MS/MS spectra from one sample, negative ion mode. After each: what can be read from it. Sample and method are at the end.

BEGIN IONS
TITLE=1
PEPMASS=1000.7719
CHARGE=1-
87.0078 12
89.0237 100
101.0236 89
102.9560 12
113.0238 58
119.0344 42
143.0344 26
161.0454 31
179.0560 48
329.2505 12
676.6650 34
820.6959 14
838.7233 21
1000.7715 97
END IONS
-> The ion is C56H106NO13-. Elutes at 14.7 min. CE 25.

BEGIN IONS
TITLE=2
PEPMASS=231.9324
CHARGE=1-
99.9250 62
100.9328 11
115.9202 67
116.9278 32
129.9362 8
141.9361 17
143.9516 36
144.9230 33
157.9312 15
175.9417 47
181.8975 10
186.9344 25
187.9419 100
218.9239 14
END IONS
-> Reads as inorganic or metal-containing ion. Elutes at 14.9 min. CE 25.

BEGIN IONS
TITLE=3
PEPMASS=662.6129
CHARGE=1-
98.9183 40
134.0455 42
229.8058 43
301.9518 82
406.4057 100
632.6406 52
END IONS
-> Reads as inorganic or metal-containing ion. Elutes at 14.7 min. CE 25.

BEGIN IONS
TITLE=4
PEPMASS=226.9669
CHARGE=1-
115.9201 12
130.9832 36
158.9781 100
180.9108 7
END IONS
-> Reads as inorganic or metal-containing ion. Elutes at 14.8 min. CE 25.

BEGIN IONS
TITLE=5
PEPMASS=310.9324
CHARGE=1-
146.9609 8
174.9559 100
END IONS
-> Reads as inorganic or metal-containing ion. Elutes at 14.8 min. CE 25.

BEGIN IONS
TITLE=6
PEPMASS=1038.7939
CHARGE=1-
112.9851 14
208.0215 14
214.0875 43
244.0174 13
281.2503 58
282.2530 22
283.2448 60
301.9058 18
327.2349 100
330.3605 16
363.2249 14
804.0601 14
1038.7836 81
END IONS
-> [M-H]- of C63H110NO8P; a weak lead is CCC=CCC=CCC=CCC=CCC=CCC=CCCC(=O)OC(COC=CCCCCCCCCC=CCCCCCCCC)COP(=O)(O)OCCNC(=O)CCCCCCCCCCCCCCC or something close to it. Elutes at 15.0 min. CE 25.
Annotated peaks: 214.0875 = C13H12NO2-; 244.0174 = C12H7NO3P-; 281.2503 = C18H33O2-; 283.2448 = C21H31-; 327.2349 = C22H31O2-; 1038.7836 = precursor

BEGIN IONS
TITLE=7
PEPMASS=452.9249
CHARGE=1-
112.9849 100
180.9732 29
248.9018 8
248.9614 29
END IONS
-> Reads as inorganic or metal-containing ion. Elutes at 15.0 min. CE 25.

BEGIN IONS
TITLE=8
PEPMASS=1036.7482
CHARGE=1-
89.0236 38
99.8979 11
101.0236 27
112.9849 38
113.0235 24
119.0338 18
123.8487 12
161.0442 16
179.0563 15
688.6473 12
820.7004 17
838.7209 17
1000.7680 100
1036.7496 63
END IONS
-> Likely the lipid Hex2Cer 44:1;O2 (C56H107NO13, [M+Cl]-). Elutes at 14.7 min. CE 25.

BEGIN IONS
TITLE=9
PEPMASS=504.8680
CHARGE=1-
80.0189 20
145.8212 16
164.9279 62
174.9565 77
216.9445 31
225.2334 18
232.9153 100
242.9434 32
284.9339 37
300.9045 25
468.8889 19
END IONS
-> Reads as inorganic or metal-containing ion. Elutes at 15.0 min. CE 25.

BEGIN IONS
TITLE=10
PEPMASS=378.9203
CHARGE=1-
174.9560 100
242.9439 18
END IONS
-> Reads as inorganic or metal-containing ion. Elutes at 14.9 min. CE 25.

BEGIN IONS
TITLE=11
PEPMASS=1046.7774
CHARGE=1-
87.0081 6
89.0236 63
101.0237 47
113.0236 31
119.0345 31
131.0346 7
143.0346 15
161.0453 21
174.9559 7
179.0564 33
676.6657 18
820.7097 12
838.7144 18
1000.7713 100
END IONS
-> Best ion formula, uncertain: C57H108NO15-. This ion alone may not settle the call. Elutes at 14.7 min. CE 25.
Annotated peaks: 87.0081 = C3H3O3-; 119.0345 = C4H7O4-; 131.0346 = C5H7O4-; 143.0346 = C6H7O4-; 161.0453 = C6H9O5-; 179.0564 = C6H11O6-; 838.7144 = C50H96NO8-; 1000.7713 = C56H106NO13- loss of CH2O2

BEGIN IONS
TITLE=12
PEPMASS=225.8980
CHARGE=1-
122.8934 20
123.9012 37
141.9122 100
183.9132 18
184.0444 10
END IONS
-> Reads as inorganic or metal-containing ion. Elutes at 15.0 min. CE 25.

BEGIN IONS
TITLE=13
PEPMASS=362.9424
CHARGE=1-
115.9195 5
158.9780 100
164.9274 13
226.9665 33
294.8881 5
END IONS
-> Reads as inorganic or metal-containing ion. Elutes at 14.8 min. CE 25.

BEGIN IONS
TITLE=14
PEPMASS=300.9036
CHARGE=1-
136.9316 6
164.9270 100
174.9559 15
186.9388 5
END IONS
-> Reads as inorganic or metal-containing ion. Elutes at 14.8 min. CE 25.

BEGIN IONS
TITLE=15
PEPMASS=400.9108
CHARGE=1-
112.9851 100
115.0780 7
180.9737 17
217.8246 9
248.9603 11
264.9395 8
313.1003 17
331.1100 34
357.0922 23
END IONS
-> Reads as inorganic or metal-containing ion. Elutes at 14.9 min. CE 25.

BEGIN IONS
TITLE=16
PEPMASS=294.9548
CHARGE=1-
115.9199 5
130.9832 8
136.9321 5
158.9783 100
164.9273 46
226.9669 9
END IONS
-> Reads as inorganic or metal-containing ion. Elutes at 14.9 min. CE 25.

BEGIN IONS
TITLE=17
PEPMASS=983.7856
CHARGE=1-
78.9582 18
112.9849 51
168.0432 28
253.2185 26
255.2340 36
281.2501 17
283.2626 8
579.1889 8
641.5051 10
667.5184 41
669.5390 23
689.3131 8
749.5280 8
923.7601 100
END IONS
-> Best ion formula, uncertain: C56H108N2O9P-. Elutes at 14.9 min. CE 25.
Annotated peaks: 168.0432 = C4H11NO4P-; 253.2185 = C16H29O2-; 255.2340 = C16H31O2-; 281.2501 = C18H33O2-; 641.5051 = C36H70N2O5P-; 923.7601 = C54H104N2O7P- loss of C2H4O2
Candidates for C55H107N2O7P [M+HCOO]-, with the chance of each: CCCCCCCCC=CCCCCCC(=O)NC(COP(=O)([O-])OCC[N+](C)(C)C)C(C=CCCCCCCCCCCCCC)OC(=O)CCCCCCCCCCCCCCC: 0.10; CCCCCCC=CCCCCCCCCCC(=O)NC(COP(=O)([O-])OCC[N+](C)(C)C)C(C=CCCCCCCCCCCC)OC(=O)CCCCCCCCCCCCCCC: 0.09; CCCCCCCCCC=CCCCCCC(=O)NC(COP(=O)([O-])OCC[N+](C)(C)C)C(C=CCCCCCCCCCCCC)OC(=O)CCCCCCCCCCCCCCC: 0.06; something else: 0.75

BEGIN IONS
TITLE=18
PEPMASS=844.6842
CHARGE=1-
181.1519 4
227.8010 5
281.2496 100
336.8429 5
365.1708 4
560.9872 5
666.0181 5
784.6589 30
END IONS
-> Best ion formula, uncertain: C48H95NO8P-. Elutes at 14.7 min. CE 25.
Annotated peaks: 281.2496 = C18H33O2-

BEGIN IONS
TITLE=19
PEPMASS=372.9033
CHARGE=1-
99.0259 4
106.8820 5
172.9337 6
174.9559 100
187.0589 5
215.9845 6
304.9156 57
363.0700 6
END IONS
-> Reads as inorganic or metal-containing ion. A better scan would help confirm this. Elutes at 14.7 min. CE 25.

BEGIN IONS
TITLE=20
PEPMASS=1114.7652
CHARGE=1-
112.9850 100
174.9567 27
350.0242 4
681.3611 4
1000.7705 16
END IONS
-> Best ion formula, uncertain: C58H107F3NO15-. This ion alone may not settle the call. Elutes at 14.7 min. CE 25.

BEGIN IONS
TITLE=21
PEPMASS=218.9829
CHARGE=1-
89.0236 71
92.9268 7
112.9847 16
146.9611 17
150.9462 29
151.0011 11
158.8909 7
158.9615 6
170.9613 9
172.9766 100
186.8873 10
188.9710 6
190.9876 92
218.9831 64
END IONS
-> Reads as inorganic or metal-containing ion. Elutes at 14.9 min. CE 25.

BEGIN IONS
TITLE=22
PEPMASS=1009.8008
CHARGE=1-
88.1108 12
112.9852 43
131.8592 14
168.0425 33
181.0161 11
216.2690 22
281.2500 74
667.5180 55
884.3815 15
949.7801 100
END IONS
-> Precursor loses C2H4O2 to 949.7801. Elutes at 14.9 min. CE 25.

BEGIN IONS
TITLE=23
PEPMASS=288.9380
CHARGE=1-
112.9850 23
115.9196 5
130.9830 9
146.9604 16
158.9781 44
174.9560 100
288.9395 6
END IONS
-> Reads as inorganic or metal-containing ion. Elutes at 14.8 min. CE 25.

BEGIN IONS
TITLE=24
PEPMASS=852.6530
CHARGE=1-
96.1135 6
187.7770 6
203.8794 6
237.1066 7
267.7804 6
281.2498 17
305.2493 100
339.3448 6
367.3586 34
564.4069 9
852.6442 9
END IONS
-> Tentatively the lipid PE 44:3 (C49H92NO8P, [M-H]-). Elutes at 14.8 min. CE 25.
Annotated peaks: 281.2498 = C18H33O2-; 305.2493 = C20H33O2-; 367.3586 = C24H47O2-; 564.4069 = C29H59NO7P-; 852.6442 = precursor

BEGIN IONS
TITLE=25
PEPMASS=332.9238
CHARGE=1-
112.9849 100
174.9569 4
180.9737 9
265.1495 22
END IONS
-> Reads as inorganic or metal-containing ion. A better scan would help confirm this. Elutes at 14.9 min. CE 25.

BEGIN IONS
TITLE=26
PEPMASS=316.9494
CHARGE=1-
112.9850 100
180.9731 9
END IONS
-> Reads as inorganic or metal-containing ion. Elutes at 14.9 min. CE 25.

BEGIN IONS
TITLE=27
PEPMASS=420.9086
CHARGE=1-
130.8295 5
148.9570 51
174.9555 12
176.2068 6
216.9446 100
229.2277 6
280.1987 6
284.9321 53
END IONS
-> Reads as inorganic or metal-containing ion. Elutes at 14.9 min. CE 25.

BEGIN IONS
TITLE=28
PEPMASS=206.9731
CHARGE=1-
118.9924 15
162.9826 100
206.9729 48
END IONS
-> Reads as inorganic or metal-containing ion. Elutes at 14.8 min. CE 25.

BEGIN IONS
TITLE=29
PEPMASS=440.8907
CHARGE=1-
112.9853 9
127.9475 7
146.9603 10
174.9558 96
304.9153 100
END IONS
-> Reads as inorganic or metal-containing ion. Elutes at 14.8 min. CE 25.

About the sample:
Source: Homo sapiens
Instrument: ABI Sciex 6600 TripleTOF
Preparation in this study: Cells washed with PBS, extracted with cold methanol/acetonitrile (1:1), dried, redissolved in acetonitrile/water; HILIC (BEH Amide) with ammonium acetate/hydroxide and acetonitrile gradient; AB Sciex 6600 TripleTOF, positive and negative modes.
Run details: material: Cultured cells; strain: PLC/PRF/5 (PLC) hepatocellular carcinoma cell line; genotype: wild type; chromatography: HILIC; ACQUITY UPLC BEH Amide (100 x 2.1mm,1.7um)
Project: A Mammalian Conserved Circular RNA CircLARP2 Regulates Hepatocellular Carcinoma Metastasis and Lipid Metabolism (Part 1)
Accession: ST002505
